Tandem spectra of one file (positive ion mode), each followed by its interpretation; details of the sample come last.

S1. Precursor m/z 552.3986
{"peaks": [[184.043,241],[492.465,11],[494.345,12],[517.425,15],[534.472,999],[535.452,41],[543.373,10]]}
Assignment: Tentative composition C28H59NO7P+. Some main peaks are unassigned, so the spectrum may be mixed. Eluted at 29.1 min.

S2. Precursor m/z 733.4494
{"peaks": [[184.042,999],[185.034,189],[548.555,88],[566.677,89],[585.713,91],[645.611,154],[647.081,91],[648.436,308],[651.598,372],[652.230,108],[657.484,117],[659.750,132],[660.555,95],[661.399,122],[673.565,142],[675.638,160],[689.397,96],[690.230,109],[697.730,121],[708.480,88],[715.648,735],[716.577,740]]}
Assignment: Tentative composition C41H65O11+. A better scan would help confirm this. Eluted at 29.2 min.

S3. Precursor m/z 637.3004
{"peaks": [[147.116,12],[337.023,64,"C11H15O8P2+"],[393.085,151,"C15H23O8P2+"],[469.116,40],[525.178,370,"C25H35O8P2+"],[581.241,999,"C29H43O8P2+ loss of C4H8"],[637.301,109,"precursor"]]}
Assignment: [M+H]+ of C33H50O8P2; best candidate, uncertain: CC(C)(C)c1ccc(OP2(=O)OCC3(CO2)COP(=O)(Oc2ccc(C(C)(C)C)cc2C(C)(C)C)OC3)c(C(C)(C)C)c1. A better scan would help confirm this. Estimated probability 0.58. Eluted at 29.2 min.
Possible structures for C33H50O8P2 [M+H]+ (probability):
  0.58 CC(C)(C)c1ccc(OP2(=O)OCC3(CO2)COP(=O)(Oc2ccc(C(C)(C)C)cc2C(C)(C)C)OC3)c(C(C)(C)C)c1
  0.42 other

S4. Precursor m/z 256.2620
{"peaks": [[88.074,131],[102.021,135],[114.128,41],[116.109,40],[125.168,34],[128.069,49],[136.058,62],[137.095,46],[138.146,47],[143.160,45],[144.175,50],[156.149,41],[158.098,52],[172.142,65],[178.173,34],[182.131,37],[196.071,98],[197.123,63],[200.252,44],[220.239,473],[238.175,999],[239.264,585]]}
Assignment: Tentative composition C16H34NO+. A better scan would help confirm this. Some main peaks are unassigned, so the spectrum may be mixed. Eluted at 29.4 min.

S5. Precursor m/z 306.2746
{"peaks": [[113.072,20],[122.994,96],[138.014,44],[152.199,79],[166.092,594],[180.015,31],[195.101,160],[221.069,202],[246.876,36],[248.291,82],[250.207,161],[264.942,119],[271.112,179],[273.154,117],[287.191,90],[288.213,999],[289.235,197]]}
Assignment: Tentative composition C18H37NNaO+. This ion alone may not settle the call. Some main peaks are unassigned, so the spectrum may be mixed. Eluted at 29.5 min.

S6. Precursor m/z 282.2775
{"peaks": [[95.085,40,"C7H11+"],[97.101,58,"C7H13+"],[100.075,24,"C5H10NO+"],[109.101,36,"C8H13+"],[111.116,47,"C8H15+"],[114.091,50,"C6H12NO+"],[121.101,30,"C9H13+"],[123.117,25,"C9H15+"],[128.107,47,"C7H14NO+"],[135.117,58,"C10H15+"],[142.122,36,"C8H16NO+"],[149.132,53,"C11H17+"],[156.138,30,"C9H18NO+"],[163.148,37],[170.154,28,"C10H20NO+"],[177.163,26],[184.169,23,"C11H22NO+ loss of C7H14"],[191.179,24],[212.201,26,"C13H26NO+ loss of C5H10"],[247.242,242,"C18H31+ loss of H2O + NH3"],[265.252,257,"C18H33O+ loss of NH3"],[282.278,999,"precursor"]]}
Assignment: Tentatively the lipid FA 18:1 amide (C18H35NO, [M+H]+). Estimated probability 0.61. Eluted at 29.5 min.

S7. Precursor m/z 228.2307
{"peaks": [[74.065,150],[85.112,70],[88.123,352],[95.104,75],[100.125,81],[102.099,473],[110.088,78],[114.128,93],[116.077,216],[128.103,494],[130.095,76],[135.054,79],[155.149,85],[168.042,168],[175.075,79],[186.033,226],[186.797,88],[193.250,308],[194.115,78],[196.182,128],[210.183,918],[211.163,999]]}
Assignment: Tentative composition C14H30NO+. A better scan would help confirm this. Some main peaks are unassigned, so the spectrum may be mixed. Eluted at 29.6 min.

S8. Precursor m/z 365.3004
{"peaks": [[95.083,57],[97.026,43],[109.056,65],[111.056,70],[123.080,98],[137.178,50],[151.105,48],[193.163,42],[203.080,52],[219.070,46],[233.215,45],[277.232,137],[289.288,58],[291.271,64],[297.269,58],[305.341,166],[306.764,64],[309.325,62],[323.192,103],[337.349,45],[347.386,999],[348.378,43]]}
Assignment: Tentative composition C21H42NaO3+. This ion alone may not settle the call. Eluted at 29.6 min.

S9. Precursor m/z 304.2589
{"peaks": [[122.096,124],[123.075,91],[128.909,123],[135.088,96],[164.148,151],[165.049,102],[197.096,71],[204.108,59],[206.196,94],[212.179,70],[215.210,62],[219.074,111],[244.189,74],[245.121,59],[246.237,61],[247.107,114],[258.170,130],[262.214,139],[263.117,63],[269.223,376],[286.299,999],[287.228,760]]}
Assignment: Ion formula C18H35NNaO+; adduct and structure open. This ion alone may not settle the call. Some main peaks are unassigned, so the spectrum may be mixed. Eluted at 29.6 min.

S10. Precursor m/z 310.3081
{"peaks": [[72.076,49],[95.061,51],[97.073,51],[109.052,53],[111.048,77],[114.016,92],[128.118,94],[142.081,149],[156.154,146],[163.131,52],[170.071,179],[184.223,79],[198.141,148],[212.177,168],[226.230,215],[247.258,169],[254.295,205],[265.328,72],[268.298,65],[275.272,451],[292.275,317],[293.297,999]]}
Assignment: Tentative composition C20H40NO+. Eluted at 29.6 min.

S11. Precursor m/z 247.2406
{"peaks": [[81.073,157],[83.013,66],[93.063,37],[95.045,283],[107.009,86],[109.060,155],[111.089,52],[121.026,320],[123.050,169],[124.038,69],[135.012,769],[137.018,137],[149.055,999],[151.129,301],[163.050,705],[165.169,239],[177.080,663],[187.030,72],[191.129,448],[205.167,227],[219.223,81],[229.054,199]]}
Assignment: Ion formula C18H31+; adduct and structure open. A better scan would help confirm this. Some main peaks are unassigned, so the spectrum may be mixed. Eluted at 29.9 min.

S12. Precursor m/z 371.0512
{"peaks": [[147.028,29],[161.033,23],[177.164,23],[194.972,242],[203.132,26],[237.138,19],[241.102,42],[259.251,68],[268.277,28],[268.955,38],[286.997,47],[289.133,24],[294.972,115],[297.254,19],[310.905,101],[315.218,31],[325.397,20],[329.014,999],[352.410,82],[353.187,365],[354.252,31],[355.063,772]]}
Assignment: Reads as metal adduct ion. A better scan would help confirm this. Estimated probability 0.73. Eluted at 29.9 min.

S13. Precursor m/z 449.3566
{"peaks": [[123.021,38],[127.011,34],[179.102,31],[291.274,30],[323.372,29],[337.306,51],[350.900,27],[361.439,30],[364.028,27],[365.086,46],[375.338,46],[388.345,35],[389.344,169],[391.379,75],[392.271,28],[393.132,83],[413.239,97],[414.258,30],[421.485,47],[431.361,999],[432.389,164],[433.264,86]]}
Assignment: Tentative composition C26H50NaO4+. This ion alone may not settle the call. Eluted at 29.9 min.

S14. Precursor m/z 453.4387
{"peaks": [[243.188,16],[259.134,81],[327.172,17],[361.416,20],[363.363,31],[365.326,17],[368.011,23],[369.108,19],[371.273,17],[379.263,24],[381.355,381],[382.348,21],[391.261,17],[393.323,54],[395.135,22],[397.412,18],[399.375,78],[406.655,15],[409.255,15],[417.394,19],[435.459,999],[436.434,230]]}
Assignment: Tentative composition C28H57N2O2+. A better scan would help confirm this. Some main peaks are unassigned, so the spectrum may be mixed. Eluted at 30.0 min.

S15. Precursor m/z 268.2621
{"peaks": [[95.085,37,"C7H11+"],[97.101,69,"C7H13+"],[100.075,31,"C5H10NO+"],[109.101,38,"C8H13+"],[111.080,27,"C7H11O+"],[111.116,47,"C8H15+"],[114.091,58,"C6H12NO+"],[121.101,37,"C9H13+"],[123.117,32,"C9H15+"],[125.096,29,"C8H13O+"],[128.107,48,"C7H14NO+"],[135.116,57,"C10H15+"],[139.112,26,"C9H15O+"],[142.122,34,"C8H16NO+"],[149.132,58],[156.138,30,"C9H18NO+"],[163.148,41],[170.154,26,"C10H20NO+ loss of C7H14"],[177.163,30],[233.226,237,"C17H29+ loss of H2O + NH3"],[251.236,203,"C17H31O+ loss of NH3"],[268.263,999,"precursor"]]}
Assignment: Tentatively the lipid FA 17:1 amide (C17H33NO, [M+H]+). Estimated probability 0.57. Eluted at 30.0 min.

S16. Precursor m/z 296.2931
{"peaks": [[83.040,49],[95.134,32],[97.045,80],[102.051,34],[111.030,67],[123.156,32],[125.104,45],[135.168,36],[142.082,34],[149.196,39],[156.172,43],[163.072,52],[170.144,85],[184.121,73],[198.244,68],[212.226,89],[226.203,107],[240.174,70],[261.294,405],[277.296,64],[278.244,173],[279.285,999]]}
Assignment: Tentative composition C19H38NO+. A better scan would help confirm this. Some main peaks are unassigned, so the spectrum may be mixed. Eluted at 30.1 min.

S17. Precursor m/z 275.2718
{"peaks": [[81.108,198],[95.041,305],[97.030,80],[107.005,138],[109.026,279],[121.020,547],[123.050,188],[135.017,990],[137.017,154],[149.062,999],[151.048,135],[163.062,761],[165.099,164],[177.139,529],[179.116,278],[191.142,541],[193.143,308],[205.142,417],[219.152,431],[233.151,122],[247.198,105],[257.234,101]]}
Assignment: Ion formula C20H35+; adduct and structure open. A better scan would help confirm this. Some main peaks are unassigned, so the spectrum may be mixed. Eluted at 30.3 min.

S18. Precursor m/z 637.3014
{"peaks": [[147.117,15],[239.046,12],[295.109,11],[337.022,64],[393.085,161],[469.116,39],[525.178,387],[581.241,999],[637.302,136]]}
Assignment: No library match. Ranked ion formulas (unconfirmed): C33H51O8P2+ 0.31. Neutral losses: C4H8 to 581.241. Eluted at 30.3 min.

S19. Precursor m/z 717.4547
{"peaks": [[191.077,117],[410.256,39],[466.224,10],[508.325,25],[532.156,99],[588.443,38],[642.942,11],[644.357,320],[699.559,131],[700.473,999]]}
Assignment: Tentative composition C42H61N4O6+. A better scan would help confirm this. Some main peaks are unassigned, so the spectrum may be mixed. Eluted at 30.4 min.

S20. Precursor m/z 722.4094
{"peaks": [[213.141,41],[532.356,999,"C38H46NO+"],[533.354,299,"C28H50N2NaO6+"],[704.698,10],[705.521,14]]}
Assignment: [M+Na]+ of C42H57N3O6; best candidate, uncertain: Antioxidant TH-1790, Cc1cc(C(C)(C)C)c(O)c(C)c1Cn1c(=O)n(Cc2c(C)cc(C(C)(C)C)c(O)c2C)c(=O)n(Cc2c(C)cc(C(C)(C)C)c(O)c2C)c1=O. A better scan would help confirm this. Estimated probability 0.53. Eluted at 30.4 min.
Possible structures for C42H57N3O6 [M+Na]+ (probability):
  0.53 Antioxidant TH-1790, Cc1cc(C(C)(C)C)c(O)c(C)c1Cn1c(=O)n(Cc2c(C)cc(C(C)(C)C)c(O)c2C)c(=O)n(Cc2c(C)cc(C(C)(C)C)c(O)c2C)c1=O
  0.03 CCc1cc(Cn2c(=O)n(Cc3cc(CC)c(O)c(C(C)(C)C)c3)c(=O)n(Cc3cc(CC)c(O)c(C(C)(C)C)c3)c2=O)cc(C(C)(C)C)c1O
  0.03 CC(C)c1cc(Cn2c(=O)n(Cc3cc(C(C)C)c(O)c(C(C)C)c3)c(=O)n(Cc3cc(C(C)C)c(O)c(C(C)C)c3)c2=O)cc(C(C)C)c1O
  0.41 other

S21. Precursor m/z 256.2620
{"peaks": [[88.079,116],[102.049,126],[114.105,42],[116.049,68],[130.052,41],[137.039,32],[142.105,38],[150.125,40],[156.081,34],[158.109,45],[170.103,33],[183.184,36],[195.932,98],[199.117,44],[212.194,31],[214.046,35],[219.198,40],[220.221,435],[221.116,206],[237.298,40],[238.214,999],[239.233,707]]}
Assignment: Tentative composition C16H34NO+. Some main peaks are unassigned, so the spectrum may be mixed. Eluted at 30.5 min.

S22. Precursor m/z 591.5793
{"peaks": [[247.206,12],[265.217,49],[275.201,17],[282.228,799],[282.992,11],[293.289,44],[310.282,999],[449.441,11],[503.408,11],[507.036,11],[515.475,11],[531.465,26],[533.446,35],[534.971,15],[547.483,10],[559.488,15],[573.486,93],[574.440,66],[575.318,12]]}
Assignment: Tentative composition C38H75N2O2+. A better scan would help confirm this. Some main peaks are unassigned, so the spectrum may be mixed. Eluted at 30.6 min.

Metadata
Sample origin: Homo sapiens
MS platform: LTQ Orbitrap Velos
Sample: method: lipidomics, positive mode; time: 7 hours; material: Calu-3 2B4 cells; treatment: mock infection
Dataset: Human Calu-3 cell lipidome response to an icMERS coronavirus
